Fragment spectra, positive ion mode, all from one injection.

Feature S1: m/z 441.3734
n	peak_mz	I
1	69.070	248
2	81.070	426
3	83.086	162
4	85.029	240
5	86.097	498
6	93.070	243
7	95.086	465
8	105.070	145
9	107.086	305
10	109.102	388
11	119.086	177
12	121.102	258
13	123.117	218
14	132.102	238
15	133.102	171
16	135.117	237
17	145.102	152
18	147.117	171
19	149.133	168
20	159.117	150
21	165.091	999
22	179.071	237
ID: By mass alone: 159.117 C12H15+, 149.133 C11H17+, 147.117 C11H15+, 145.102 C11H13+, 135.117 C10H15+, 133.102 C10H13+, 132.102 C6H14NO2+, 123.117 C9H15+, 121.102 C9H13+, 119.086 C9H11+, 109.102 C8H13+, 107.086 C8H11+, 105.070 C8H9+, 95.086 C7H11+, 93.070 C7H9+, 86.097 C5H12N+, 85.029 C4H5O2+, 83.086 C6H11+, 81.070 C6H9+, 69.070 C5H9+. Formula: undetermined. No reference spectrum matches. Elutes at 334 s.

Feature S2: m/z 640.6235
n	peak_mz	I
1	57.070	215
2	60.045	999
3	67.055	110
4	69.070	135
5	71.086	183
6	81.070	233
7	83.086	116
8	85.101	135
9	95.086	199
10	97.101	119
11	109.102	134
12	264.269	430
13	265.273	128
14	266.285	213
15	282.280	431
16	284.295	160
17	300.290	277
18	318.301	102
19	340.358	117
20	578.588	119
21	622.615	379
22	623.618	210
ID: A weak lead: Cer 40:0;O3, C40H81NO4, [M+H]+. Elutes at 335 s.
Fragment ions: m/z 57.070 C4H9+ | m/z 60.045 C2H6NO+ | m/z 67.055 C5H7+ | m/z 69.070 C5H9+ | m/z 71.086 C5H11+ | m/z 81.070 C6H9+ | m/z 83.086 C6H11+ | m/z 85.101 C6H13+ | m/z 95.086 C7H11+ | m/z 97.101 C7H13+ | m/z 109.102 C8H13+ | m/z 264.269 C18H34N+ | m/z 266.285 C18H36N+ | m/z 282.280 C18H36NO+ | m/z 284.295 C18H38NO+ | m/z 300.290 C18H38NO2+ | m/z 318.301 C18H40NO3+ | m/z 340.358 C22H46NO+ | m/z 578.588 C38H76NO2+ | m/z 622.615 C40H80NO3+

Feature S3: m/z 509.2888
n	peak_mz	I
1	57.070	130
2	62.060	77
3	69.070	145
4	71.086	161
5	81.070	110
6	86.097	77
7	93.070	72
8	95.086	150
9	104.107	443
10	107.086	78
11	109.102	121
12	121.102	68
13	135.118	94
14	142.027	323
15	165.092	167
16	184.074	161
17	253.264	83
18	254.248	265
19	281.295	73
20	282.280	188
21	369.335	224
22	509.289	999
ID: By mass alone: 135.118 C10H15+, 121.102 C9H13+, 109.102 C8H13+, 107.086 C8H11+, 104.107 C5H14NO+, 95.086 C7H11+, 93.070 C7H9+, 86.097 C5H12N+, 81.070 C6H9+, 71.086 C5H11+, 69.070 C5H9+, 62.060 C2H8NO+, 57.070 C4H9+. Formula: undetermined. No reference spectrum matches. Elutes at 336 s.

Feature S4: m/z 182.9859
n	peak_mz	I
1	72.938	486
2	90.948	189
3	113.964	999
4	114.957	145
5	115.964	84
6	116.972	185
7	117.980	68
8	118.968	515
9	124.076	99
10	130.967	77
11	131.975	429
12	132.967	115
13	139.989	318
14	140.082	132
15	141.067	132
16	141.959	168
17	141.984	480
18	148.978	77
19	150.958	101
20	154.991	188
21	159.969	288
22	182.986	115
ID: Reads as inorganic or metal-containing ion. Elutes at 349 s.

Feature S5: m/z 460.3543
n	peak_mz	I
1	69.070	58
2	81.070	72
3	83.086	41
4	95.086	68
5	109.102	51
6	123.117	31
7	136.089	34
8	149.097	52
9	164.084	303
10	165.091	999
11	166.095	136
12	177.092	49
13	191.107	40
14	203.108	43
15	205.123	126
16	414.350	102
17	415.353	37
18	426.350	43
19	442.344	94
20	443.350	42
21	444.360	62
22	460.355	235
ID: Neutral losses: CH2O2 to 414.350. Tentative formulas, best first: C27H46N3O3+ (score 0.85, explains 87%); C25H51NO4P+ (score 0.15, explains 87%). Top candidate: [M+H]+ of C27H45N3O3. Assuming C27H46N3O3+: main product ions: 442.344 C27H44N3O2+, 414.350 C26H44N3O+, 205.123 C13H17O2+, 203.108 C13H15O2+, 177.092 C11H13O2+, 165.091 C10H13O2+, 149.097 C10H13O+, 109.102 C8H13+, 95.086 C7H11+, 83.086 C6H11+, 81.070 C6H9+, 69.070 C5H9+. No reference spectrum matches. Elutes at 346 s.

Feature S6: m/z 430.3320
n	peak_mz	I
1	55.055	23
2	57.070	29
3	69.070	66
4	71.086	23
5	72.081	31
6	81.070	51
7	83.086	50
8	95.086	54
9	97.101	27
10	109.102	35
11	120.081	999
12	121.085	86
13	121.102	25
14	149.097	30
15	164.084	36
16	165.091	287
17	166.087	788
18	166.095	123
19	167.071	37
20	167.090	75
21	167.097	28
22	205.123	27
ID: A weak lead: FA 18:1 amide of phenylalanine, C27H43NO3, [M+H]+. Elutes at 345 s.
Fragment ions: m/z 69.070 C5H9+ | m/z 81.070 C6H9+ | m/z 83.086 C6H11+ | m/z 95.086 C7H11+ | m/z 120.081 C8H10N+ | m/z 165.091 C10H13O2+ | m/z 166.087 C9H12NO2+

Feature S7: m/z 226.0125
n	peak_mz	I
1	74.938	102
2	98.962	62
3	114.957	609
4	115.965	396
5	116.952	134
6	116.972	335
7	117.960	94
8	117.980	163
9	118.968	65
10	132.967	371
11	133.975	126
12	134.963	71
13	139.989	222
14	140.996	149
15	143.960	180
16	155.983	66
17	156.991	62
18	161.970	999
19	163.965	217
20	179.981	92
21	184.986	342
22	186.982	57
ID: Reads as inorganic or metal-containing ion. Elutes at 352 s.

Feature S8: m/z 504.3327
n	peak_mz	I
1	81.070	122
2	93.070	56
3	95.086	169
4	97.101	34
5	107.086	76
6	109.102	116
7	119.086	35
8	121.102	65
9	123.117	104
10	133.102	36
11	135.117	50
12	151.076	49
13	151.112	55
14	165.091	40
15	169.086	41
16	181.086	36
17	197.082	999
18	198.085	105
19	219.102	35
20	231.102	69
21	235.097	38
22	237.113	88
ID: Likely formula C29H42O6 ([M+NH4]+, ion C29H46NO6+). Elutes at 336 s.
Fragment ions: m/z 81.070 C6H9+ | m/z 93.070 C7H9+ | m/z 95.086 C7H11+ | m/z 107.086 C8H11+ | m/z 109.102 C8H13+ | m/z 121.102 C9H13+ | m/z 123.117 C9H15+ | m/z 135.117 C10H15+ | m/z 151.076 C9H11O2+ | m/z 151.112 C10H15O+ | m/z 165.091 C10H13O2+ | m/z 169.086 C9H13O3+ | m/z 197.082 C10H13O4+ | m/z 231.102 C14H15O3+ | m/z 237.113 C13H17O4+

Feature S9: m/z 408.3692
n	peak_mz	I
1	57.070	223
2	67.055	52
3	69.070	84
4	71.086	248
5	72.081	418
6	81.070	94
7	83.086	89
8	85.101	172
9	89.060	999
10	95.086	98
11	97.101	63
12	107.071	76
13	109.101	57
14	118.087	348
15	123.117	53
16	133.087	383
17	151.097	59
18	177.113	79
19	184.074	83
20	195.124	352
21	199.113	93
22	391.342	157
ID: Ion formula probably C22H50NO5+. Elutes at 344 s.
Fragment ions: m/z 57.070 C4H9+ | m/z 67.055 C5H7+ | m/z 69.070 C5H9+ | m/z 71.086 C5H11+ | m/z 81.070 C6H9+ | m/z 83.086 C6H11+ | m/z 85.101 C6H13+ | m/z 95.086 C7H11+ | m/z 97.101 C7H13+ | m/z 107.071 C4H11O3+ | m/z 109.101 C8H13+ | m/z 123.117 C9H15+ | m/z 151.097 C6H15O4+ | m/z 195.124 C8H19O5+ | m/z 391.342 C22H47O5+

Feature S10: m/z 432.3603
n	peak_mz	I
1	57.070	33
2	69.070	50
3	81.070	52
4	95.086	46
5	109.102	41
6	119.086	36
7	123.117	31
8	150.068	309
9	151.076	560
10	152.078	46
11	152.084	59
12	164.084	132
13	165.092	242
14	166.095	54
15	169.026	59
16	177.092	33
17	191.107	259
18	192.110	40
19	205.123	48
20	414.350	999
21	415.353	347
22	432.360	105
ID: Neutral losses: H2O to 414.350. By mass alone: 81.070 C6H9+, 69.070 C5H9+. Formula: undetermined. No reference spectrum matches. Elutes at 350 s.

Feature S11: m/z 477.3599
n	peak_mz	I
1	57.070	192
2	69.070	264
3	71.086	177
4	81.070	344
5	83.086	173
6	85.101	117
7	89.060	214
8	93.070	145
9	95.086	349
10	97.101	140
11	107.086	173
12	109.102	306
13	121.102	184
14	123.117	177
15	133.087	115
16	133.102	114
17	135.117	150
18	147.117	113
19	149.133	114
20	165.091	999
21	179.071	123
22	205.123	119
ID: Likely formula C29H48O5 ([M+H]+, ion C29H49O5+). Elutes at 334 s.
Fragment ions: m/z 57.070 C4H9+ | m/z 69.070 C5H9+ | m/z 71.086 C5H11+ | m/z 81.070 C6H9+ | m/z 83.086 C6H11+ | m/z 85.101 C6H13+ | m/z 93.070 C7H9+ | m/z 95.086 C7H11+ | m/z 97.101 C7H13+ | m/z 107.086 C8H11+ | m/z 109.102 C8H13+ | m/z 121.102 C9H13+ | m/z 123.117 C9H15+ | m/z 133.102 C10H13+ | m/z 135.117 C10H15+ | m/z 147.117 C11H15+ | m/z 149.133 C11H17+ | m/z 165.091 C10H13O2+ | m/z 179.071 C10H11O3+ | m/z 205.123 C13H17O2+
Structure candidates for C29H48O5 [M+H]+, most likely first: CC1=C(C)C(=O)C(CCC(C)(O)CCCC(C)CCCC(C)CCCC(C)C(=O)O)=C(C)C1=O 20% | something else 80%

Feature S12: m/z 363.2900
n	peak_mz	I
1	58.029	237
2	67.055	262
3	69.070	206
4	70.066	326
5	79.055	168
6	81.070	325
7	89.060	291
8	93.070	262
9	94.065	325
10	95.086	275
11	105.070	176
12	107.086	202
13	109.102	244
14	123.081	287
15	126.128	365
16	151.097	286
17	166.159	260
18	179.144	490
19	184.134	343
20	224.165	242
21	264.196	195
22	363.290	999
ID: By mass alone: 126.128 C8H16N+, 123.081 C8H11O+, 109.102 C8H13+, 107.086 C8H11+, 105.070 C8H9+, 95.086 C7H11+, 94.065 C6H8N+, 93.070 C7H9+, 89.060 C4H9O2+, 81.070 C6H9+, 79.055 C6H7+, 70.066 C4H8N+, 69.070 C5H9+, 67.055 C5H7+, 58.029 C2H4NO+. Formula: undetermined. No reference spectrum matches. Elutes at 340 s.

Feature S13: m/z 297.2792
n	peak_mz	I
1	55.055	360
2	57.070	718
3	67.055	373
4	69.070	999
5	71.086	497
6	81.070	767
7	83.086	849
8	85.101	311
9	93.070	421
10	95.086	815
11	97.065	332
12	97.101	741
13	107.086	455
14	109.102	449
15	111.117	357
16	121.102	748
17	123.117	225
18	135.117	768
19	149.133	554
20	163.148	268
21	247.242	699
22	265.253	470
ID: A weak lead: FA 18:1 methyl ester, C19H36O2, [M+H]+. Elutes at 341 s.
Fragment ions: m/z 55.055 C4H7+ | m/z 57.070 C4H9+ | m/z 67.055 C5H7+ | m/z 69.070 C5H9+ | m/z 71.086 C5H11+ | m/z 81.070 C6H9+ | m/z 83.086 C6H11+ | m/z 85.101 C6H13+ | m/z 93.070 C7H9+ | m/z 95.086 C7H11+ | m/z 97.065 C6H9O+ | m/z 97.101 C7H13+ | m/z 107.086 C8H11+ | m/z 109.102 C8H13+ | m/z 111.117 C8H15+ | m/z 121.102 C9H13+ | m/z 123.117 C9H15+ | m/z 135.117 C10H15+ | m/z 149.133 C11H17+ | m/z 163.148 C12H19+ | m/z 247.242 C18H31+ | m/z 265.253 C18H33O+

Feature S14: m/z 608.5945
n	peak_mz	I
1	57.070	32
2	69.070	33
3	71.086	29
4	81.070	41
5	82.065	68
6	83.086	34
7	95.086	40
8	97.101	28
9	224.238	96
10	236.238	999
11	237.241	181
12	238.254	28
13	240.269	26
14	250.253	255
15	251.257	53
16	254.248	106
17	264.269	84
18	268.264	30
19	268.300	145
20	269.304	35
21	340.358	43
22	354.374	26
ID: Likely formula C39H77NO3 ([M+H]+, ion C39H78NO3+). Elutes at 344 s.
Fragment ions: m/z 81.070 C6H9+ | m/z 82.065 C5H8N+ | m/z 95.086 C7H11+ | m/z 224.238 C15H30N+ | m/z 236.238 C16H30N+ | m/z 250.253 C17H32N+ | m/z 254.248 C16H32NO+ | m/z 264.269 C18H34N+ | m/z 268.300 C18H38N+ | m/z 340.358 C22H46NO+

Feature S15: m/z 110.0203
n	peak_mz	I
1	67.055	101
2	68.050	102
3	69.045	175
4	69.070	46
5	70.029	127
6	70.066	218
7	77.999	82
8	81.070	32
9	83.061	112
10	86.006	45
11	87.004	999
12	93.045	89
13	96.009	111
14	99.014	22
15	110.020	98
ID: By mass alone: 70.029 C3H4NO+. Formula: undetermined. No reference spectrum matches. Elutes at 337 s.

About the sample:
Organism or sample type: Mus musculus
Instrument: Q-Exactive
Run details: material: feces
Dataset: assorted dataset
